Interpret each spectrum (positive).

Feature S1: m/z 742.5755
>70%: 184.0734 [C5H15NO4P+]
<10%: 88.1122, 146.9820, 258.2612
Annotation: Likely formula C42H80NO7P ([M+H]+, ion C42H81NO7P+). Class: Glycerophospholipids.

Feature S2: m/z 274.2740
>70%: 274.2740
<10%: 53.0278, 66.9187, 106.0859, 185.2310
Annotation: Composition C16H36NO2+; not identified further.

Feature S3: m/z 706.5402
>70%: 184.0734 [C5H15NO4P+]
<10%: 424.1772, 516.6689, 667.6755
Annotation: Likely formula C38H76NO8P ([M+H]+, ion C38H77NO8P+). Class: Glycerophospholipids.

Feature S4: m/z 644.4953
>70%: 89.0597 [C4H9O2+], 133.0860 [C6H13O3+]
30-70%: 177.1119 [C8H17O4+]
10-30%: 80.9250, 129.1731, 215.7953, 335.6609, 397.3638, 459.2805 [C20H43O11+], 548.9395
Annotation: Likely formula C32H66O11 ([M+NH4]+, ion C32H70NO11+). Class: Organooxygen compounds.
Ranked candidates for C32H66O11 [M+NH4]+: CCCCCCCCCCCCOCCOCCOCCOCCOCCOCCOCCOCCOCCOCCO (0.37); CC(C)CC(C)CC(CC(C)C)OCCOCCOCCOCCOCCOCCOCCOCCOCCOCCO (0.06); CCCCCCCCCCC(C)OCCOCCOCCOCCOCCOCCOCCOCCOCCOCCO (in silico) (0.04); not listed (0.53)

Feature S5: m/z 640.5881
>70%: 283.2635 [C18H35O2+]
30-70%: 640.5891 [precursor]
<10%: 142.0473, 301.2325, 309.1790, 528.8383, 541.4758
Annotation: Tentative composition C39H78NO5+.

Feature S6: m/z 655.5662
>70%: 655.5634 [precursor]
10-30%: 67.0543 [C5H7+], 75.1070, 81.0698 [C6H9+], 95.0855 [C7H11+], 397.8120, 401.8630
Annotation: Tentative composition C43H75O4+. Class: Glycerolipids.

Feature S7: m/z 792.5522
>70%: 184.0734 [C5H15NO4P+]
10-30%: 651.5359 [C43H71O4+]
<10%: 81.0699, 86.0967, 95.0858, 135.1170, 265.2527
Annotation: Tentative composition C45H79NO8P+. A better scan would help confirm this.

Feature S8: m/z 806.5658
>70%: 146.9821 [C2H5NaO4P+], 623.5042
30-70%: 86.0965 [C5H12N+], 184.0739, 747.4878, 806.5613 [precursor]
10-30%: 96.8635, 360.9166, 693.4785, 714.7032
Annotation: Likely the lipid PC 36:3 (C44H82NO8P, [M+Na]+). Another ion of the same compound would help confirm this.

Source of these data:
Sample origin: Homo sapiens
MS platform: Thermo Q Exactive Orbitrap
Genotype: THEM6 knockout 2 (CRISPR)
Extract: butanol-methanol 1:1
Strain: 22Rv1
Material: prostate cancer cells
This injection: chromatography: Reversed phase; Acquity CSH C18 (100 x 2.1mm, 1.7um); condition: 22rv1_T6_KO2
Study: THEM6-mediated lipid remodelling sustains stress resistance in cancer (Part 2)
